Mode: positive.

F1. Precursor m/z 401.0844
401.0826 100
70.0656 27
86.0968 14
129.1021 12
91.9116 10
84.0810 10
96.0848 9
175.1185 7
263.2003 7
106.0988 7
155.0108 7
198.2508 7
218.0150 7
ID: Low-mass fragments fit 86.0968 C5H12N+, 84.0810 C5H10N+, 70.0656 C4H8N+. Commonly read as 86.0968 (leucine or isoleucine immonium), 84.0810 (lysine or pipecolate immonium), 70.0656 (proline immonium), though other structures fit. Retention 27 s.

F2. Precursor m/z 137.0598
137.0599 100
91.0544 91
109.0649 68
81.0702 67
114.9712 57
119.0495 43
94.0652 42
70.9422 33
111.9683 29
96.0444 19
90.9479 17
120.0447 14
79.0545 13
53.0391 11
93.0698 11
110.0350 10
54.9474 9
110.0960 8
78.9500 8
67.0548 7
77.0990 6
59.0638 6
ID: Composition C8H9O2+; not identified further. This scan alone may not settle the call. Retention 40 s.
Peak formulas, by exact mass: m/z 53.0391 C4H5+ loss of C4H4O2; m/z 67.0548 C5H7+ loss of C3H2O2; m/z 79.0545 C6H7+ loss of C2H2O2; m/z 81.0702 C6H9+ loss of C2O2; m/z 91.0544 C7H7+ loss of CH2O2; m/z 93.0698 C7H9+ loss of CO2; m/z 109.0649 C7H9O+ loss of CO; m/z 119.0495 C8H7O+ loss of H2O; m/z 137.0599 C8H9O2+ precursor

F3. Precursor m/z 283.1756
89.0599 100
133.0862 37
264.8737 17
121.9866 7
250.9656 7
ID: Likely Hexaethylene glycol, OCCOCCOCCOCCOCCOCCO (C12H26O7, [M+H]+). Retention 135 s.
Peak formulas, by exact mass: m/z 89.0599 C4H9O2+ (piece *CCOCCO); m/z 133.0862 C6H13O3+ (piece *CCOCCOCCO)
Candidates for C12H26O7 [M+H]+, with the chance of each: Hexaethylene glycol, OCCOCCOCCOCCOCCOCCO: 71%; something else: 29%

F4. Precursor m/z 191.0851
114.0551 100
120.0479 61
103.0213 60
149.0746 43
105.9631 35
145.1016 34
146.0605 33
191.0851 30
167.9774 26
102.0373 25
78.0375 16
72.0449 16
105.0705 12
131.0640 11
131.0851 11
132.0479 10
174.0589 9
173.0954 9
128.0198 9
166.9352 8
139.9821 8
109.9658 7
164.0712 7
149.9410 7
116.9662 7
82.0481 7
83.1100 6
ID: C7H15N2O2S+; most likely C7H14N2O2S as [M+H]+. No structure assigned. Retention 149 s.
Peak formulas, by exact mass: m/z 72.0449 C3H6NO+ loss of C4H9NOS; m/z 78.0375 C2H8NS+ loss of C5H7NO2; m/z 102.0373 C4H8NS+ loss of C3H7NO2; m/z 103.0213 C4H7OS+ loss of C3H8N2O; m/z 114.0551 C5H8NO2+ loss of C2H7NS; m/z 120.0479 C4H10NOS+ loss of C3H5NO; m/z 131.0640 C5H11N2S+ loss of C2H4O2; m/z 132.0479 C5H10NOS+ loss of C2H5NO; m/z 149.0746 C5H13N2OS+ loss of C2H2O; m/z 174.0589 C7H12NO2S+ loss of NH3; m/z 191.0851 C7H15N2O2S+ precursor
Candidates for C7H14N2O2S [M+H]+, with the chance of each: S-[2-(3-aminopropanoylamino)ethyl] ethanethioate, CC(=O)SCCNC(=O)CCN: 24%; 3-acetamido-N-(2-sulfanylethyl)propanamide, CC(=O)NCCC(=O)NCCS: 5%; CC(=O)NCCC(=O)SCCN (in silico): 4%; something else: 67%

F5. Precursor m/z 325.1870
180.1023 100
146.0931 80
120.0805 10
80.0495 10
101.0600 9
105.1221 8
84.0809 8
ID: Tentative formulas, best first: C15H25N4O4+ 0.64. If right, neutral C15H24N4O4, [M+H]+. If C15H25N4O4+: fragments: 180.1023 C10H14NO2+, 146.0931 C5H12N3O2+, 120.0805 C8H10N+, 101.0600 C5H9O2+, 84.0809 C5H10N+, 80.0495 C5H6N+. Retention 153 s.

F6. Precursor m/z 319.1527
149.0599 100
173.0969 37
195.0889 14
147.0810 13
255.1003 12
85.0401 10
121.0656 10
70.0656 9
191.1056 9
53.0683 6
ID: Low-mass fragments fit 121.0656 C8H9O+, 85.0401 C3H5N2O+, 70.0656 C4H8N+. Retention 157 s.

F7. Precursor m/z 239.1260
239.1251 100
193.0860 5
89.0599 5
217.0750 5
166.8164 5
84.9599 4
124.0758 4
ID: Composition C11H20NaO4+; not identified further. This ion alone may not settle the call. Retention 167 s.

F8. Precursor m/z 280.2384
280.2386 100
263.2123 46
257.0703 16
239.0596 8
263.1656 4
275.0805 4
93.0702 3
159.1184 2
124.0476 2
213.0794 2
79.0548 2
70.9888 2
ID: Best ion formula, uncertain: C16H30N3O+. Retention 205 s.
Peak formulas, by exact mass: m/z 79.0548 C6H7+; m/z 93.0702 C7H9+ loss of C9H21N3O; m/z 263.2123 C16H27N2O+ loss of NH3; m/z 280.2386 C16H30N3O+ precursor
Candidates for C16H29N3O [M+H]+, with the chance of each: CC1=NNC(CCCCCN)=C2CCCC(O)CCC12: 11%; CC1CCN(C(=O)CC2CC3CCC(C2)N3)C(CN)C1: 6%; something else: 83%

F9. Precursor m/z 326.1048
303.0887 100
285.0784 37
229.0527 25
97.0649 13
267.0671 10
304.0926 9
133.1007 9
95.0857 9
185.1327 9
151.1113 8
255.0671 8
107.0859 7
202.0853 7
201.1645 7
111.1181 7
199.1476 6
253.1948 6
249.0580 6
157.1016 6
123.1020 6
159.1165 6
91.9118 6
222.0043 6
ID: Low-mass fragments fit 159.1165 C12H15+, 157.1016 C12H13+, 133.1007 C10H13+, 107.0859 C8H11+, 97.0649 C6H9O+, 95.0857 C7H11+. Retention 273 s.

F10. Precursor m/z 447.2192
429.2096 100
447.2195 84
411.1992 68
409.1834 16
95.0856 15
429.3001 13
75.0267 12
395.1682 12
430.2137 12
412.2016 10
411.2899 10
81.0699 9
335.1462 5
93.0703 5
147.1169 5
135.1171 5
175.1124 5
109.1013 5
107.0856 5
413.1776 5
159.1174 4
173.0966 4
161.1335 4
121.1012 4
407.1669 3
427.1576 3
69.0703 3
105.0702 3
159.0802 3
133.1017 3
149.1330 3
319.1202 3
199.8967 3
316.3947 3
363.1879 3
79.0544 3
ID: Tentative formulas, best first: C25H35O5S+ 0.41; C19H36NaO10+ 0.33; C26H28FN4O2+ 0.16. Neutral losses: H2O to 429.2096, 2 H2O to 411.1992. Low-mass fragments fit 95.0856 C7H11+, 93.0703 C7H9+, 81.0699 C6H9+. Retention 308 s.

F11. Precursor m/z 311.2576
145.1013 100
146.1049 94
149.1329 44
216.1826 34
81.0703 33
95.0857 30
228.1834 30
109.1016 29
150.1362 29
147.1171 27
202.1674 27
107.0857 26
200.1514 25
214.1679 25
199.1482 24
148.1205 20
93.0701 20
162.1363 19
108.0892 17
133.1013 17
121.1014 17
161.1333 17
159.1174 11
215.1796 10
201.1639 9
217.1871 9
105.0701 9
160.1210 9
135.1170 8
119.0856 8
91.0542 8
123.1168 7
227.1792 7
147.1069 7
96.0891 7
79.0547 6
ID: C19H35O3+; most likely C19H34O3 as [M+H]+. No structure assigned. Retention 324 s.
Peak formulas, by exact mass: m/z 79.0547 C6H7+; m/z 81.0703 C6H9+; m/z 91.0542 C7H7+; m/z 93.0701 C7H9+; m/z 95.0857 C7H11+; m/z 105.0701 C8H9+; m/z 107.0857 C8H11+; m/z 109.1016 C8H13+; m/z 119.0856 C9H11+ loss of C10H24O3; m/z 121.1014 C9H13+ loss of C10H22O3; m/z 123.1168 C9H15+ loss of C10H20O3; m/z 133.1013 C10H13+ loss of C9H22O3; m/z 135.1170 C10H15+ loss of C9H20O3; m/z 145.1013 C11H13+ loss of C8H22O3; m/z 147.1171 C11H15+ loss of C8H20O3; m/z 149.1329 C11H17+ loss of C8H18O3; m/z 159.1174 C12H15+ loss of C7H20O3; m/z 161.1333 C12H17+ loss of C7H18O3; m/z 215.1796 C16H23+ loss of C3H12O3; m/z 227.1792 C17H23+ loss of C2H12O3

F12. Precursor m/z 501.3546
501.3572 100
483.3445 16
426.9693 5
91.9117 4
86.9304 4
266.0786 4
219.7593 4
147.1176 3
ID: Tentative formulas, best first: C26H49N2O7+ 0.33. Neutral losses: H2O to 483.3445. Low-mass fragments fit 147.1176 C11H15+. Retention 349 s.

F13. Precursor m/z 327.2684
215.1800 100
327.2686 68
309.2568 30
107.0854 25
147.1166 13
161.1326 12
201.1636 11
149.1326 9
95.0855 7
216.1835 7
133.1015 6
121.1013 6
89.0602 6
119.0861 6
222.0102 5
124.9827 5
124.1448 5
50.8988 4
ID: Composition C23H35O+; not identified further. Class: Steroids and steroid derivatives. This scan alone may not settle the call. Retention 370 s.
Peak formulas, by exact mass: m/z 95.0855 C7H11+; m/z 107.0854 C8H11+; m/z 119.0861 C9H11+; m/z 121.1013 C9H13+; m/z 133.1015 C10H13+ loss of C13H22O; m/z 147.1166 C11H15+ loss of C12H20O; m/z 149.1326 C11H17+ loss of C12H18O; m/z 161.1326 C12H17+ loss of C11H18O; m/z 201.1636 C15H21+ loss of C8H14O; m/z 215.1800 C16H23+ loss of C7H12O; m/z 309.2568 C23H33+ loss of H2O; m/z 327.2686 C23H35O+ precursor

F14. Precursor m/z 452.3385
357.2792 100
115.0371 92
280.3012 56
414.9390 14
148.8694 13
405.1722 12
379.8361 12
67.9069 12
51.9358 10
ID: Best ion formula, uncertain: C26H46NO5+. This ion alone may not settle the call. Much of the strong signal is not assigned to this ion. Retention 399 s.

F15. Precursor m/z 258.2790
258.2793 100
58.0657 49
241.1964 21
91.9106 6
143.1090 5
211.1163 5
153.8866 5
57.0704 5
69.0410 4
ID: Best ion formula, uncertain: C16H36NO+. Retention 404 s.
Peak formulas, by exact mass: m/z 57.0704 C4H9+; m/z 58.0657 C3H8N+; m/z 258.2793 C16H36NO+ precursor

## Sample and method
Sample origin: Rattus norvegicus
Instrument: Q Exactive
Preparation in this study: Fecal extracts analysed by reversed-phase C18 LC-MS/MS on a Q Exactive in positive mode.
Material: feces
Setting: chronic disruption of rhythms
Treatment: prebiotic diet
Data set: ONR Primary - Rat - fecal
Keywords: ONR, Stool, metabolomics, sleep, GNPS
